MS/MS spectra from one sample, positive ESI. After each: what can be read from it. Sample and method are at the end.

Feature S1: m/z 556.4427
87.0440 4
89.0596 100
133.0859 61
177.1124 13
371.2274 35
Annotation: [M+NH4]+ of C28H58O9; probably Octaethylene glycol monododecyl ether, CCCCCCCCCCCCOCCOCCOCCOCCOCCOCCOCCOCCO or a near isomer. Likely class: Organooxygen compounds. Estimated probability 0.71. Observed at 13.3 min.
Candidates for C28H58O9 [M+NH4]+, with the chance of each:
0.71 Octaethylene glycol monododecyl ether, CCCCCCCCCCCCOCCOCCOCCOCCOCCOCCOCCOCCO
0.29 something else

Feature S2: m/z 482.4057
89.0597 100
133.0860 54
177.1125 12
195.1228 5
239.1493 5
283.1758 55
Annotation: Likely formula C25H52O7 ([M+NH4]+, ion C25H56NO7+). Estimated probability 0.89. Observed at 13.3 min.
Candidates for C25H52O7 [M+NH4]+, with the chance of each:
0.27 CCCCCCCCCCCCCOCCOCCOCCOCCOCCOCCO
0.08 CCCCCCCCCCCC(C)OCCOCCOCCOCCOCCOCCO (in silico)
0.65 something else

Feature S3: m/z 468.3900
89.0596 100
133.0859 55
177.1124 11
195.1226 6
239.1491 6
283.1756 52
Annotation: Likely formula C24H50O7 ([M+NH4]+, ion C24H54NO7+). Estimated probability 0.84. Observed at 13.3 min.
Candidates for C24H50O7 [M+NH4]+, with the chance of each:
0.38 Hexaethylene glycol monododecyl ether, CCCCCCCCCCCCOCCOCCOCCOCCOCCOCCO
0.05 CCCCCCCCCCC(C)OCCOCCOCCOCCOCCOCCO (in silico)
0.57 something else

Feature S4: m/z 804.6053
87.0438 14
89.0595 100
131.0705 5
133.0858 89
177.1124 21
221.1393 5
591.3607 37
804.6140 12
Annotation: Assigned ions: 177.1124 C8H17O4+, 133.0858 C6H13O3+, 89.0595 C4H9O2+, 87.0438 C4H7O2+. Best ion formula, uncertain: C40H86NO14+. Likely class: Organooxygen compounds. Estimated probability 0.50. Observed at 13.3 min.
Candidates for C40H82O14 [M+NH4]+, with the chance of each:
0.42 CCCCCCCCCCCCCCOCCOCCOCCOCCOCCOCCOCCOCCOCCOCCOCCOCCOCCO
0.58 something else

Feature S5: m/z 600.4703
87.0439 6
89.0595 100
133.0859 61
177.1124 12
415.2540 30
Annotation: Fragment formulas: 415.2540 C18H39O10+, 177.1124 C8H17O4+, 133.0859 C6H13O3+, 89.0595 C4H9O2+, 87.0439 C4H7O2+. [M+NH4]+ of C30H62O10; probably Polidocanol, CCCCCCCCCCCCOCCOCCOCCOCCOCCOCCOCCOCCOCCO or a near isomer. Likely class: Organooxygen compounds. Estimated probability 0.86. Observed at 13.4 min.
Candidates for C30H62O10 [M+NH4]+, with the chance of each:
0.86 Polidocanol, CCCCCCCCCCCCOCCOCCOCCOCCOCCOCCOCCOCCOCCO
0.14 something else

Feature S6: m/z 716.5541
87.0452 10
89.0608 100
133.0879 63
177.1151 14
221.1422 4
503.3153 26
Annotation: Best ion formula, uncertain: C36H78NO12+. This scan alone may not settle the call. Observed at 13.4 min.

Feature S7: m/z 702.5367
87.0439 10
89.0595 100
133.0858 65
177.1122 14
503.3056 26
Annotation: Best ion formula, uncertain: C35H76NO12+. Estimated probability 0.58. Observed at 13.4 min.
Candidates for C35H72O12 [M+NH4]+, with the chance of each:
0.41 CCCCCCCCCCCCCOCCOCCOCCOCCOCCOCCOCCOCCOCCOCCOCCO
0.59 something else

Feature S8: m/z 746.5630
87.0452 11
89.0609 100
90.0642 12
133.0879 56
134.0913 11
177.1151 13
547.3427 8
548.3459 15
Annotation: Best ion formula, uncertain: C37H80NO13+. Observed at 13.4 min.

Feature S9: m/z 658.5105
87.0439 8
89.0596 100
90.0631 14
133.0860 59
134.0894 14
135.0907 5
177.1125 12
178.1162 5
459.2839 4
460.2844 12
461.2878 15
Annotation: Likely formula C33H68O11 ([M+NH4]+, ion C33H72NO11+). Estimated probability 0.74. Observed at 13.4 min.
Candidates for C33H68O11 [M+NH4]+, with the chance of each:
0.21 CCCCCCCCCCCC(C)OCCOCCOCCOCCOCCOCCOCCOCCOCCOCCO
0.17 C13-Alcohol-10-ethoxylate, CCCCCCCCCCCCCOCCOCCOCCOCCOCCOCCOCCOCCOCCOCCO
0.62 something else

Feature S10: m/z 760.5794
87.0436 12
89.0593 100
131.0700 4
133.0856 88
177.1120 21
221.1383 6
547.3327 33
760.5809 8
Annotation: Likely formula C38H78O13 ([M+NH4]+, ion C38H82NO13+). Likely class: Organooxygen compounds. Estimated probability 0.81. Observed at 13.4 min.
Candidates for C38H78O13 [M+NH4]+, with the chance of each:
0.36 CCCCCCCCCCCCCCOCCOCCOCCOCCOCCOCCOCCOCCOCCOCCOCCOCCO
0.03 CCCCCCCCCCCCC(C)OCCOCCOCCOCCOCCOCCOCCOCCOCCOCCOCCOCCO (in silico)
0.61 something else

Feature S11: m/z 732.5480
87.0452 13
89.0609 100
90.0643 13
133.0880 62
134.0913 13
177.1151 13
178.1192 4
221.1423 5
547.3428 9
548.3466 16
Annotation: Best ion formula, uncertain: C36H78NO13+. Observed at 13.4 min.

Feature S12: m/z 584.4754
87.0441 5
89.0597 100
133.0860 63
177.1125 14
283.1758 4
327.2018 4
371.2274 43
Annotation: [M+NH4]+ of C30H62O9; a weak lead is CCCCCCCCCCCCCCOCCOCCOCCOCCOCCOCCOCCOCCO or something close to it. Likely class: Organooxygen compounds. Estimated probability 0.62. Observed at 13.4 min.
Candidates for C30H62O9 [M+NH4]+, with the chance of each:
0.62 CCCCCCCCCCCCCCOCCOCCOCCOCCOCCOCCOCCOCCO
0.38 something else

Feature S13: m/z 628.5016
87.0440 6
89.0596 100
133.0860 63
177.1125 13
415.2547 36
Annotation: Fragment formulas: 415.2547 C18H39O10+, 177.1125 C8H17O4+, 133.0860 C6H13O3+, 89.0596 C4H9O2+, 87.0440 C4H7O2+. [M+NH4]+ of C32H66O10; a weak lead is CCCCCCCCCCCCCCOCCOCCOCCOCCOCCOCCOCCOCCOCCO or something close to it. Likely class: Organooxygen compounds. Estimated probability 0.66. Observed at 13.4 min.
Candidates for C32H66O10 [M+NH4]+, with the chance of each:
0.66 CCCCCCCCCCCCCCOCCOCCOCCOCCOCCOCCOCCOCCOCCO
0.34 something else

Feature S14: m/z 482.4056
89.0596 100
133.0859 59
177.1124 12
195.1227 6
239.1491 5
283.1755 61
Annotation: Likely formula C25H52O7 ([M+NH4]+, ion C25H56NO7+). Likely class: Organooxygen compounds. Estimated probability 0.89. Observed at 13.4 min.
Candidates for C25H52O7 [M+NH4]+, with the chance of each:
0.27 CCCCCCCCCCCCCOCCOCCOCCOCCOCCOCCO
0.08 CCCCCCCCCCCC(C)OCCOCCOCCOCCOCCOCCO (in silico)
0.65 something else

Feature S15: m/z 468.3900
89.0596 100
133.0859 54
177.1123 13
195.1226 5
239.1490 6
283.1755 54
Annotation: Likely formula C24H50O7 ([M+NH4]+, ion C24H54NO7+). Likely class: Organooxygen compounds. Estimated probability 0.84. Observed at 13.4 min.
Candidates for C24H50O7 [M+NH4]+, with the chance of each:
0.38 Hexaethylene glycol monododecyl ether, CCCCCCCCCCCCOCCOCCOCCOCCOCCOCCO
0.05 CCCCCCCCCCC(C)OCCOCCOCCOCCOCCOCCO (in silico)
0.57 something else

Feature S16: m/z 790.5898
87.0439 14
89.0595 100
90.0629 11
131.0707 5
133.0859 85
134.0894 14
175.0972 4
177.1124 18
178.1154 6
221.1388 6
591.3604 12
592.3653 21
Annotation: Best ion formula, uncertain: C39H84NO14+. Likely class: Organooxygen compounds. Estimated probability 0.69. Observed at 13.4 min.
Candidates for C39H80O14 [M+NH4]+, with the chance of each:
0.47 CCCCCCCCCCCCCOCCOCCOCCOCCOCCOCCOCCOCCOCCOCCOCCOCCOCCO
0.53 something else

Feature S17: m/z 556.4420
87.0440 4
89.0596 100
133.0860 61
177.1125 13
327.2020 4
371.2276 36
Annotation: [M+NH4]+ of C28H58O9; probably Octaethylene glycol monododecyl ether, CCCCCCCCCCCCOCCOCCOCCOCCOCCOCCOCCOCCO or a near isomer. Likely class: Organooxygen compounds. Estimated probability 0.71. Observed at 13.4 min.
Candidates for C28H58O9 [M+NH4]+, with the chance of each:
0.71 Octaethylene glycol monododecyl ether, CCCCCCCCCCCCOCCOCCOCCOCCOCCOCCOCCOCCO
0.29 something else

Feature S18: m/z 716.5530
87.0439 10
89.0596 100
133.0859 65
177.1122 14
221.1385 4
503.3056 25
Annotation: Likely formula C36H74O12 ([M+NH4]+, ion C36H78NO12+). Estimated probability 0.77. Observed at 13.4 min.
Candidates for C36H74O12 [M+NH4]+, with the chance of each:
0.46 CCCCCCCCCCCCCCOCCOCCOCCOCCOCCOCCOCCOCCOCCOCCOCCO
0.54 something else

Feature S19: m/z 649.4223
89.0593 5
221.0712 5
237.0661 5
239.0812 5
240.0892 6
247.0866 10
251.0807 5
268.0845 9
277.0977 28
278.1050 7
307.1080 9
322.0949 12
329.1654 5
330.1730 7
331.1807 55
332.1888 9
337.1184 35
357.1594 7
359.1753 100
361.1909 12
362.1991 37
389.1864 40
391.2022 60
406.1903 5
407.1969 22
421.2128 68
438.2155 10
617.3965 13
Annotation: Losses from the precursor: CH4O to 617.3965. By mass alone: 89.0593 C4H9O2+. Tentative formulas, best first: C39H57N2O6+ 0.27. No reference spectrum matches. Observed at 13.4 min.

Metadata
Species: Amycolatopsis japonicum
Mass spectrometer: Orbitrap ID-X
Preparation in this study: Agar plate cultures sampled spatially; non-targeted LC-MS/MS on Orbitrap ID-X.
Setting: agar plate
Genotype: EDDS gene deletion mutant
Project: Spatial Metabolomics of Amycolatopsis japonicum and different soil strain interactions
